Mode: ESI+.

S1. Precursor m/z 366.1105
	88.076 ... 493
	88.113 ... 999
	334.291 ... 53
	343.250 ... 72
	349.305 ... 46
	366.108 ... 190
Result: By mass alone: 88.113 C5H14N+, 88.076 C4H10NO+. Tentative formulas, best first: C19H16N3O5+ (score 0.13, explains 55%). RT = 196 s

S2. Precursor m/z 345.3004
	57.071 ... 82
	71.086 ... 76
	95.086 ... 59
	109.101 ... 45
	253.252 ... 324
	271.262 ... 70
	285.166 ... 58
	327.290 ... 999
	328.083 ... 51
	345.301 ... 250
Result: Tentatively the lipid MG 17:0 (C20H40O4, [M+H]+). RT = 199 s.
Peak assignments: 71.086 C5H11+; 95.086 C7H11+; 109.101 C8H13+; 253.252 C17H33O+ (loss of C3H8O3); 271.262 C17H35O2+ (loss of C3H6O2); 327.290 C20H39O3+ (loss of H2O); 345.301 precursor

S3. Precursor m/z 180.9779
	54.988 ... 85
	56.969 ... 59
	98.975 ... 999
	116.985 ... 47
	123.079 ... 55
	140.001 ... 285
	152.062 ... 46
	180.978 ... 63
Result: Reads as inorganic or metal-containing ion. RT = 204 s

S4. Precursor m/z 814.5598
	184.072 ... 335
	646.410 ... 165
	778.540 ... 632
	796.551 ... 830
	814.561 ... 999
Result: Ion formula probably C44H81NO10P+. Class: Glycerophospholipids. RT = 205 s.
Peak assignments: 184.072 C5H15NO4P+; 646.410 C33H61NO9P+ (loss of C11H20O); 778.540 C44H77NO8P+ (loss of 2 H2O); 796.551 C44H79NO9P+ (loss of H2O); 814.561 precursor

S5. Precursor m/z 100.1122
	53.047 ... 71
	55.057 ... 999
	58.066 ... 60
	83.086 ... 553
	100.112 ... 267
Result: The ion is C6H14N+. Much of the strong signal is not assigned to this ion. RT = 206 s

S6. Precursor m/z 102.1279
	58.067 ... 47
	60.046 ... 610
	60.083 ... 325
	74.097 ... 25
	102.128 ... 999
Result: Ion formula probably C6H16N+. RT = 206 s

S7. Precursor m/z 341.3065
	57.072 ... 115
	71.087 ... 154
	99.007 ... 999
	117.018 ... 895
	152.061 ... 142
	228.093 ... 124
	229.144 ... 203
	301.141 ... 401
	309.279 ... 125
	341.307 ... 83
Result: Ion formula probably C21H41O3+. This spectrum alone may not be enough to confirm it. RT = 207 s

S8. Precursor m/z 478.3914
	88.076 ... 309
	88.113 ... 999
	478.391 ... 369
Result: Ion formula probably C29H52NO4+. A better scan would help confirm this. RT = 207 s.
Peak assignments: 88.076 C4H10NO+; 88.113 C5H14N+; 478.391 precursor

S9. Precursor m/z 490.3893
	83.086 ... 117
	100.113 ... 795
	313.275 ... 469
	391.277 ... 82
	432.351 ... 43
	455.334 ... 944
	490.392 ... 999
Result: Ion C30H52NO4+, likely [M+H]+ of C30H51NO4; structure open. Class: Steroids and steroid derivatives. RT = 207 s.
Peak assignments: 83.086 C6H11+; 100.113 C6H14N+; 313.275 C19H37O3+ (loss of C11H15NO); 490.392 precursor

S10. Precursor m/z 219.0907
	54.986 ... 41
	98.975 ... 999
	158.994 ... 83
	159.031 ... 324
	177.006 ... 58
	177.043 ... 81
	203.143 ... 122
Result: Reads as metal adduct ion. RT = 209 s

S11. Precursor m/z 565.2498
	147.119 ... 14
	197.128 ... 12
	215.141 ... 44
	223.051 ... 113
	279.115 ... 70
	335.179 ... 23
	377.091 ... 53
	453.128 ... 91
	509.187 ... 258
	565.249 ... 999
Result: Ion formula probably C29H43O7P2+. RT = 210 s.
Peak assignments: 377.091 C15H23O7P2+ (loss of C14H20); 509.187 C25H35O7P2+ (loss of C4H8); 565.249 precursor

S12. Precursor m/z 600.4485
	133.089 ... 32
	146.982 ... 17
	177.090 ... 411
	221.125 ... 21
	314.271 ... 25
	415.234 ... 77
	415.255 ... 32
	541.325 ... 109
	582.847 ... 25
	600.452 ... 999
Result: Tentative formulas, best first: C33H62NO8+ (score 0.22, explains 71%). RT = 210 s

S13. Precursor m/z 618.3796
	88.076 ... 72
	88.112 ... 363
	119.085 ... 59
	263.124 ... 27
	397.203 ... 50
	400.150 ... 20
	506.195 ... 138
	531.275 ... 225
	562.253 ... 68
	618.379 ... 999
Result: By mass alone: 88.112 C5H14N+, 88.076 C4H10NO+. RT = 213 s

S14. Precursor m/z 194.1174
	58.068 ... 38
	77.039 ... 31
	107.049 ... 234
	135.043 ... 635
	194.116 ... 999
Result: [M]+ of C11H16NO2; a weak lead is (4-carboxyphenyl)methyl-trimethylazanium, C[N+](C)(C)Cc1ccc(C(=O)O)cc1 or something close to it. RT = 214 s.
Candidates for C11H16NO2 [M]+, with the chance of each: (4-carboxyphenyl)methyl-trimethylazanium, C[N+](C)(C)Cc1ccc(C(=O)O)cc1 34%; (3-carboxyphenyl)methyl-trimethylazanium, C[N+](C)(C)Cc1cccc(C(=O)O)c1 6%; not listed 60%
Peak assignments: 77.039 C6H5+ (loss of C5H11NO2); 107.049 C7H7O+ (loss of C4H9NO); 135.043 C8H7O2+ (loss of C3H9N); 194.116 precursor

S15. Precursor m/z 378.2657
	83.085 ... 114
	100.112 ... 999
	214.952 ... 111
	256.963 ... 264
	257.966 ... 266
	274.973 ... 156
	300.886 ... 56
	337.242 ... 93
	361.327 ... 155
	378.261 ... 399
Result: Ion C22H36NO4+, likely [M+H]+ of C22H35NO4; structure open. Class: Benzene and substituted derivatives. RT = 215 s.
Candidates for C22H35NO4 [M+H]+, with the chance of each: CCCCCCCCOC(=O)c1ccccc1C(=O)OCCN(CC)CC 16%; not listed 84%
Peak assignments: 83.085 C6H11+; 100.112 C6H14N+; 378.261 precursor

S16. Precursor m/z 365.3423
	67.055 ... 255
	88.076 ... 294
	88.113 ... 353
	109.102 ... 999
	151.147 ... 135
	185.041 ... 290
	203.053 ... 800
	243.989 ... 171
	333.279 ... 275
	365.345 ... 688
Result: Ion formula probably C24H45O2+. Another ion of the same compound would help confirm this. RT = 216 s

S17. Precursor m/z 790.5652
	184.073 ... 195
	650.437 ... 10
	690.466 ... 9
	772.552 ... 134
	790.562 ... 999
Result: Ion formula probably C42H81NO10P+. Class: Glycerophospholipids. RT = 218 s.
Peak assignments: 184.073 C5H15NO4P+; 650.437 C33H65NO9P+ (loss of C9H16O); 690.466 C36H69NO9P+ (loss of C6H12O); 772.552 C42H79NO9P+ (loss of H2O); 790.562 precursor

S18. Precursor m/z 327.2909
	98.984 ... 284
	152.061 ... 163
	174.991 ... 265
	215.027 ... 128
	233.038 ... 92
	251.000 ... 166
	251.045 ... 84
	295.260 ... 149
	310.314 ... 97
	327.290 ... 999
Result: Ion formula probably C20H39O3+. This spectrum alone may not be enough to confirm it. RT = 219 s

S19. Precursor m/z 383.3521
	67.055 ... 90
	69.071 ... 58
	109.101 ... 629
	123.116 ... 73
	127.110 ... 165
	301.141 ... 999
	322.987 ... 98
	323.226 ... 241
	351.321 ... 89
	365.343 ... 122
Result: Ion formula probably C24H47O3+. RT = 222 s

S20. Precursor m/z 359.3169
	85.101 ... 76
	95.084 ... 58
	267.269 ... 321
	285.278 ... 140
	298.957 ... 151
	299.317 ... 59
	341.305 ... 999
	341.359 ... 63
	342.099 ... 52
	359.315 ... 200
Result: Likely the lipid MG 18:0 (C21H42O4, [M+H]+). RT = 224 s.
Peak assignments: 85.101 C6H13+; 95.084 C7H11+; 267.269 C18H35O+ (loss of C3H8O3); 285.278 C18H37O2+ (loss of C3H6O2); 341.305 C21H41O3+ (loss of H2O); 359.315 precursor

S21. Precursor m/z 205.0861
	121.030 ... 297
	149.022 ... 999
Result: [M+H-H2O]+ of C12H14O4, probably Monobutyl phthalate, CCCCOC(=O)c1ccccc1C(=O)O. Class: Benzene and substituted derivatives. A better scan would help confirm this. RT = 226 s.
Candidates for C12H14O4 [M+H-H2O]+, with the chance of each: Monobutyl phthalate, CCCCOC(=O)c1ccccc1C(=O)O 71%; not listed 29%
Peak assignments: 149.022 C8H5O3+ (piece *C(=O)c1ccccc1C(=O)O)

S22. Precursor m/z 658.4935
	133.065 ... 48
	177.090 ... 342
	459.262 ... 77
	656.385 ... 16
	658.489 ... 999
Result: Tentative formulas, best first: C36H68NO9+ (score 0.12, explains 86%). RT = 228 s

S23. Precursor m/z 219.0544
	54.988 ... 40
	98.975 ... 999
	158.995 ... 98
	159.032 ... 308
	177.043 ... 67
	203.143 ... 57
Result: Reads as metal adduct ion. RT = 229 s

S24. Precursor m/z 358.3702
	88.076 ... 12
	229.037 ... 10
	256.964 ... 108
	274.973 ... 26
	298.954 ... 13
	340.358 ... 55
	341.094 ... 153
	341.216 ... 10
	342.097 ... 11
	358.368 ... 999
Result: Ion formula probably C22H48NO2+. RT = 230 s

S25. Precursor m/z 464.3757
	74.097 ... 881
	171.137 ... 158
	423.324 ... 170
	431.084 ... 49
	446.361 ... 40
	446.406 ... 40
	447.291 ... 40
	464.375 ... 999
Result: Ion formula probably C28H50NO4+. Class: Steroids and steroid derivatives. A better scan would help confirm this. RT = 233 s.
Peak assignments: 74.097 C4H12N+; 171.137 C10H19O2+; 446.361 C28H48NO3+ (loss of H2O); 464.375 precursor

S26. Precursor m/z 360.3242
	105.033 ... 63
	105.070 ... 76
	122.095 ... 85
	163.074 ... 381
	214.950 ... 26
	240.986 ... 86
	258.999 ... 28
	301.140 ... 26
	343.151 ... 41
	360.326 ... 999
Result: The ion is C24H42NO+. RT = 237 s

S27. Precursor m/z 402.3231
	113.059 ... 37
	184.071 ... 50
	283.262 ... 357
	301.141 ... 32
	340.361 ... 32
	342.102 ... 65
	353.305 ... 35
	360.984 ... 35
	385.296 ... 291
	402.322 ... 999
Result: Ion formula probably C22H44NO5+. RT = 238 s.
Peak assignments: 113.059 C6H9O2+; 283.262 C18H35O2+ (loss of C4H9NO3); 385.296 C22H41O5+ (loss of NH3); 402.322 precursor

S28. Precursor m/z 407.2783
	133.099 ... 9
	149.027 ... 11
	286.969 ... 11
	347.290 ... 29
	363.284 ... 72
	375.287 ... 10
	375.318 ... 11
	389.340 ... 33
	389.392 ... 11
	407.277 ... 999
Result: Not annotated. RT = 238 s

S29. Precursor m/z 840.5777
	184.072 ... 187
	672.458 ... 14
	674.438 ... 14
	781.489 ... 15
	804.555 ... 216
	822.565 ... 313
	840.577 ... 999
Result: Mass differences fit H2O to 822.565, 2 H2O to 804.555. RT = 239 s

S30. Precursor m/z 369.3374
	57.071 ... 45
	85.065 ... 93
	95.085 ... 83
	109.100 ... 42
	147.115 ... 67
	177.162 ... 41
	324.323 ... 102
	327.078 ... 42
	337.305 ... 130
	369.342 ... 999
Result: By mass alone: 57.071 C4H9+. RT = 240 s

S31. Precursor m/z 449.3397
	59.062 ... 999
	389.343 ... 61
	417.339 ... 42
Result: Ion formula probably C29H46NaO2+. Another ion of the same compound would help confirm this. RT = 241 s

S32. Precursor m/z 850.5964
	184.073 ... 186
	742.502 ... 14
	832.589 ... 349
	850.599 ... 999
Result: Likely the lipid PC 40:6;O (C48H84NO9P, [M+H]+). RT = 244 s.
Peak assignments: 184.073 C5H15NO4P+; 742.502 C40H73NO9P+ (loss of C8H12); 832.589 C48H83NO8P+ (loss of H2O); 850.599 precursor

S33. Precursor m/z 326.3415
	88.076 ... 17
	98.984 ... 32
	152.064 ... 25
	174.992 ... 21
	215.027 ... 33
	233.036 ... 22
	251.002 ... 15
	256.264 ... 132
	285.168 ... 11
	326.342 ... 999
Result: Ion C21H44NO+, likely [M+H]+ of C21H43NO; structure open. RT = 244 s.
Candidates for C21H43NO [M+H]+, with the chance of each: amylamine-C16:0, CCCCCCCCCCCCCCCC(=O)NCCCCC 10%; N-(3-methylbutyl)hexadecanamide, CCCCCCCCCCCCCCCC(=O)NCCC(C)C 5%; CCCCCCCCCCCCCCCC(=O)NCC(C)CC (in silico) 5%; not listed 80%
Peak assignments: 88.076 C4H10NO+; 256.264 C16H34NO+ (loss of C5H10); 326.342 precursor

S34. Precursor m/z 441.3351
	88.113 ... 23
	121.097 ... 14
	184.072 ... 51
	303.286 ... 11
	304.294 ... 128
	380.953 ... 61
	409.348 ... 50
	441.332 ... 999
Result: By mass alone: 121.097 C4H13N2O2+, 88.113 C5H14N+. RT = 245 s

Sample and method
Sample origin: Ovis aries
Run details: material: plasma; dose: medium; treatment: gestational BPA
Project: Metabolomics Workbench ST000686 - GNPS - Lipodomics and Gestational bisphenol A (BPA) exposure
